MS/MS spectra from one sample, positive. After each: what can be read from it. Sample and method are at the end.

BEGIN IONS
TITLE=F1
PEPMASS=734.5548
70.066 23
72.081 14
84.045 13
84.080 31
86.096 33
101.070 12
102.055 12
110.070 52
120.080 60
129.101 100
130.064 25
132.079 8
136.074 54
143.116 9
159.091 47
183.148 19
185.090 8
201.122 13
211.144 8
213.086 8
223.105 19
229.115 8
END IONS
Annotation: Small ions: 130.064 C9H8N+, 102.055 C4H8NO2+, 101.070 C4H9N2O+, 86.096 C5H12N+, 84.080 C5H10N+, 84.045 C4H6NO+, 72.081 C4H10N+. Often a marker: 130.064 (indole methylene), 86.096 (leucine or isoleucine immonium), 84.080 (lysine or pipecolate immonium); isomers are possible. No formula scored well. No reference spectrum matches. tR 287 s.

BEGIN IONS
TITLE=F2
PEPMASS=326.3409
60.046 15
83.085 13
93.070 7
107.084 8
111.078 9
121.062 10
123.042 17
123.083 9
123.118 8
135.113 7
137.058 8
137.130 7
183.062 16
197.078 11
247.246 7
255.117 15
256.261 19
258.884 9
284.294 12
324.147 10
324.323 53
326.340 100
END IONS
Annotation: The ion is C21H44NO+. This scan alone may not settle the call. tR 559 s.

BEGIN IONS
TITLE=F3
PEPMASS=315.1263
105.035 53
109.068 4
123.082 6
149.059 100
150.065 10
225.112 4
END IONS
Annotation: Ranked ion formulas (unconfirmed): C16H19N4OS+ 0.18. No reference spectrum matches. tR 227 s.

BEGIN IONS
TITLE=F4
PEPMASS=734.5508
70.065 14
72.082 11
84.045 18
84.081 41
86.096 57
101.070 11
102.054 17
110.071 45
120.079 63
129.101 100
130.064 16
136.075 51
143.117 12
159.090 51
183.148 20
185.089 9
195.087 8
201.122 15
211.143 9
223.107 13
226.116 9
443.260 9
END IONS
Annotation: Small ions: 130.064 C9H8N+, 102.054 C4H8NO2+, 101.070 C4H9N2O+, 86.096 C5H12N+, 84.081 C5H10N+, 84.045 C4H6NO+, 70.065 C4H8N+. Often a marker: 130.064 (indole methylene), 86.096 (leucine or isoleucine immonium), 84.081 (lysine or pipecolate immonium); isomers are possible. No formula scored well. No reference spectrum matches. tR 293 s.

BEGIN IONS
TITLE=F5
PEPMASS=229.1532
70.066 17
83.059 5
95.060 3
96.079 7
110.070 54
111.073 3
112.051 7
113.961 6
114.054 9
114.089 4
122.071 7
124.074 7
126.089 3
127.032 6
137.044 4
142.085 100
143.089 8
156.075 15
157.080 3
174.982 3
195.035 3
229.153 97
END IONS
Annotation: Likely Tmap, CC(C(=O)N1CCCC1C(=O)[O-])[N+](C)(C)C (C11H21N2O3, [M]+). tR 18 s.
Assigned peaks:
70.066 C4H8N+ pyrrolinium (proline/pyrrolidine immonium)
83.059 C4H7N2+
96.079 C6H10N+
114.054 C5H8NO2+
124.074 C7H10NO+
142.085 C7H12NO2+ (C4H9NO lost)
229.153 precursor
Structure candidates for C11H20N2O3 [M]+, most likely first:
Tmap, CC(C(=O)N1CCCC1C(=O)[O-])[N+](C)(C)C, p=0.76
not listed, p=0.24

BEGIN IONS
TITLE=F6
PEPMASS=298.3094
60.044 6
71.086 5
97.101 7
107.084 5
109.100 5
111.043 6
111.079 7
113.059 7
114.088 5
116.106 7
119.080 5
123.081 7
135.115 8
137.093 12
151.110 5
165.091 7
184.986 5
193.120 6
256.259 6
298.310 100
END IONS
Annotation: Ion formula probably C19H40NO+. This scan alone may not settle the call. tR 549 s.

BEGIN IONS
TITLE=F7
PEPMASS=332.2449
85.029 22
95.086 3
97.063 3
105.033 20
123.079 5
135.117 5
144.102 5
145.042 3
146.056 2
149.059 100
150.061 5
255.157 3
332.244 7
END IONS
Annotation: Small ions: 144.102 C7H14NO2+, 85.029 C4H5O2+. No formula scored well. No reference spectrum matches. tR 251 s.

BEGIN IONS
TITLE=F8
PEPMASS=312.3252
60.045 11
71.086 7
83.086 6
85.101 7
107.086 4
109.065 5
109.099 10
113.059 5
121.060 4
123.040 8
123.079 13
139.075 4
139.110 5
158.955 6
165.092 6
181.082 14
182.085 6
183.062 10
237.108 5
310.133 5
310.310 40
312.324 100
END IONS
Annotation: Likely formula C20H41NO ([M+H]+, ion C20H42NO+). tR 544 s.

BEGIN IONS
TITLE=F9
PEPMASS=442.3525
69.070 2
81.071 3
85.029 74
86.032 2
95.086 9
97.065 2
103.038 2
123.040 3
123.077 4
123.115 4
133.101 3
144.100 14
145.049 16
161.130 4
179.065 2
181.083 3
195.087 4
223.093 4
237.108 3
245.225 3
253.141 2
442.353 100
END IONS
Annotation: Likely formula C25H47NO5 ([M+H]+, ion C25H48NO5+). tR 376 s.
Assigned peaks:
85.029 C4H5O2+
95.086 C7H11+
123.115 C9H15+
144.100 C7H14NO2+
145.049 C6H9O4+
223.093 C12H15O4+
237.108 C13H17O4+
442.353 precursor

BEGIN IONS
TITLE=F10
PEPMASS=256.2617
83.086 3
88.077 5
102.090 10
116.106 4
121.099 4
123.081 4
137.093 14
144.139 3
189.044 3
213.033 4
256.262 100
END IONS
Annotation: The ion is C16H34NO+. This scan alone may not settle the call. tR 466 s.

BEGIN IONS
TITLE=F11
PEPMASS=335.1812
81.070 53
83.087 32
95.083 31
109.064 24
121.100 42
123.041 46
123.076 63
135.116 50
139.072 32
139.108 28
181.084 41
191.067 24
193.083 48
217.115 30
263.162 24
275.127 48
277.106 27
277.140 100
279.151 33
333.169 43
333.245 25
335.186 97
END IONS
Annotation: Small ions: 135.116 C10H15+, 121.100 C9H13+, 81.070 C6H9+. No formula scored well. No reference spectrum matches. tR 583 s.

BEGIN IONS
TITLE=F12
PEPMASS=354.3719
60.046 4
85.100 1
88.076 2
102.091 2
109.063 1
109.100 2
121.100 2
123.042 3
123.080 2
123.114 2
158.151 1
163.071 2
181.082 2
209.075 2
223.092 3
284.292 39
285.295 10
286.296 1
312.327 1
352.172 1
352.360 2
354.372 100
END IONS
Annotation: [M+H]+ of C23H47NO; a weak lead is amylamine-C18:0, CCCCCCCCCCCCCCCCCC(=O)NCCCCC or something close to it. This scan alone may not settle the call. tR 569 s.
Assigned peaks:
88.076 C4H10NO+
102.091 C5H12NO+
109.100 C8H13+
121.100 C9H13+
284.292 C18H38NO+ (C5H10 lost)
354.372 precursor

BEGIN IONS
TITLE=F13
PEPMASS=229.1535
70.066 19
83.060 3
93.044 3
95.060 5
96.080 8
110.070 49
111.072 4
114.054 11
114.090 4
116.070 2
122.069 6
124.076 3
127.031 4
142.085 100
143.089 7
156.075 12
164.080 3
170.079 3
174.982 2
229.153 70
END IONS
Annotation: Likely Tmap, CC(C(=O)N1CCCC1C(=O)[O-])[N+](C)(C)C (C11H21N2O3, [M]+). tR 16 s.
Assigned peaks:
70.066 C4H8N+ pyrrolinium (proline/pyrrolidine immonium)
95.060 C5H7N2+
96.080 C6H10N+
114.054 C5H8NO2+
142.085 C7H12NO2+ (C4H9NO lost)
229.153 precursor
Structure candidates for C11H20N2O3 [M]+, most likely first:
Tmap, CC(C(=O)N1CCCC1C(=O)[O-])[N+](C)(C)C, p=0.77
not listed, p=0.23

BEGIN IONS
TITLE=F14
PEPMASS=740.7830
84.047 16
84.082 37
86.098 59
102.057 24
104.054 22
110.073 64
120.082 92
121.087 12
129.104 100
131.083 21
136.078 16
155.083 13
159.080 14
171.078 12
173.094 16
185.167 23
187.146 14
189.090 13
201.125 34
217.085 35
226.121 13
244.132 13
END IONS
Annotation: No formula scored well. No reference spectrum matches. tR 273 s.

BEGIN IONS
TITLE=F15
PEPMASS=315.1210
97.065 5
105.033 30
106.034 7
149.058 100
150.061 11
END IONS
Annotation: Likely Diethylene glycol dibenzoate, O=C(OCCOCCOC(=O)c1ccccc1)c1ccccc1 (C18H18O5, [M+H]+). tR 73 s.
Assigned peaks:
97.065 C6H9O+
105.033 C7H5O+ benzoyl
149.058 C9H9O2+ (*CCOC(=O)c1ccccc1)
Structure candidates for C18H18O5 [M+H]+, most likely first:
Diethylene glycol dibenzoate, O=C(OCCOCCOC(=O)c1ccccc1)c1ccccc1, p=0.72
not listed, p=0.28

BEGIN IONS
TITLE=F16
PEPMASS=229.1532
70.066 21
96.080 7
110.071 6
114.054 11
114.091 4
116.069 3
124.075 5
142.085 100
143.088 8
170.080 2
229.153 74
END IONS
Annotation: [M]+ of C11H21N2O3; best candidate, uncertain: Tmap, CC(C(=O)N1CCCC1C(=O)[O-])[N+](C)(C)C. tR 20 s.
Assigned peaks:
96.080 C6H10N+
114.054 C5H8NO2+
124.075 C7H10NO+
142.085 C7H12NO2+ (C4H9NO lost)
229.153 precursor
Structure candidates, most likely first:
Tmap, CC(C(=O)N1CCCC1C(=O)[O-])[N+](C)(C)C as [M]+, p=0.68
C[N+](C)(C)CCC(=O)N1CCCC1C(=O)O as [M]+ (in silico), p=0.03
not listed, p=0.29

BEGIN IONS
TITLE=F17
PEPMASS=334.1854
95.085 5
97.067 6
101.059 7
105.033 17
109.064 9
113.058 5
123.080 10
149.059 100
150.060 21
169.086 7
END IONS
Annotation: No formula scored well. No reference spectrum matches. tR 381 s.

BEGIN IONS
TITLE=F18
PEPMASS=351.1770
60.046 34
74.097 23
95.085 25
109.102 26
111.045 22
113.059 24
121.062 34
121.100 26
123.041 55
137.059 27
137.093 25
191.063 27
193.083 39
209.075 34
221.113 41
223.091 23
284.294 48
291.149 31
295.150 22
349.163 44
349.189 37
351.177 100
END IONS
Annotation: Ion formula probably C17H28NaO6+. This scan alone may not settle the call. tR 592 s.
Assigned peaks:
95.085 C7H11+
109.102 C8H13+
113.059 C6H9O2+
121.062 C6H10NaO+
121.100 C9H13+
123.041 C5H8NaO2+
137.059 C8H9O2+
137.093 C7H14NaO+
193.083 C9H14NaO3+
221.113 C11H18NaO3+
223.091 C10H16NaO4+
351.177 precursor
Structure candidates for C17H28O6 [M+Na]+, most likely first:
CCCCCCCCCCC(C(=O)O)C1(C(=O)O)CCC(=O)O1, p=0.15
not listed, p=0.85

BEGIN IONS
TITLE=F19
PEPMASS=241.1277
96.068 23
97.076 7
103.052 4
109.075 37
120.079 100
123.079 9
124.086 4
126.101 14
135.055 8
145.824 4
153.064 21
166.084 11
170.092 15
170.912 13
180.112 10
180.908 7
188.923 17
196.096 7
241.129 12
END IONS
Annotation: Likely Anserine, Cn1cncc1CC(NC(=O)CCN)C(=O)O (C10H16N4O3, [M+H]+). This scan alone may not settle the call. tR 30 s.
Assigned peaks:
97.076 C5H9N2+ (*Cc1cncn1C)
103.052 C8H7+
109.075 C6H9N2+
123.079 C8H11O+
124.086 C6H10N3+
126.101 C6H12N3+
135.055 C7H7N2O+
153.064 C7H9N2O2+ (*C(Cc1cncn1C)C(=O)O)
180.112 C9H14N3O+ (CH3NO2 lost)
241.129 precursor
Structure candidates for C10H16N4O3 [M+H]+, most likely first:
Anserine, Cn1cncc1CC(NC(=O)CCN)C(=O)O, p=0.87
not listed, p=0.13

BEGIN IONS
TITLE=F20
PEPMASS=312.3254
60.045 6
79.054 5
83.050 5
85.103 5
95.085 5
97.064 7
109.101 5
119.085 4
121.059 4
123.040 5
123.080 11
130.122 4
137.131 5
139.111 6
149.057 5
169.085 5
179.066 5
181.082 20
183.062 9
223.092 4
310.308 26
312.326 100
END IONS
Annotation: Likely formula C20H41NO ([M+H]+, ion C20H42NO+). tR 576 s.

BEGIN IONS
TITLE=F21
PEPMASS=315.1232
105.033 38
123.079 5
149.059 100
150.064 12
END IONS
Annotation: [M+H]+ of C18H18O5; best candidate, uncertain: Diethylene glycol dibenzoate, O=C(OCCOCCOC(=O)c1ccccc1)c1ccccc1. tR 213 s.
Assigned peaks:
105.033 C7H5O+
123.079 C8H11O+
149.059 C9H9O2+
Structure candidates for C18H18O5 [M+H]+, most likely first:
Diethylene glycol dibenzoate, O=C(OCCOCCOC(=O)c1ccccc1)c1ccccc1, p=0.69
not listed, p=0.31

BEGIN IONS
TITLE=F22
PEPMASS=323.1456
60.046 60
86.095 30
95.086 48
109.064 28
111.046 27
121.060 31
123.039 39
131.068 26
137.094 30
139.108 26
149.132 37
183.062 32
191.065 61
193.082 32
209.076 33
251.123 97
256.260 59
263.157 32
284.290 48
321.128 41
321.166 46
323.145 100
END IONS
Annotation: Small ions: 149.132 C11H17+, 95.086 C7H11+, 86.095 C5H12N+. Often a marker: 86.095 (leucine or isoleucine immonium); isomers are possible. No formula scored well. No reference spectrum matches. tR 553 s.

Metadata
Sample origin: Rattus sp.
Mass spectrometer: maXis
Preparation in this study: C18 reversed-phase UHPLC with Bruker maXis Impact, positive polarity LC-MS/MS.
Extract: dilution 1X
Material: pelvic floor muscle
Project: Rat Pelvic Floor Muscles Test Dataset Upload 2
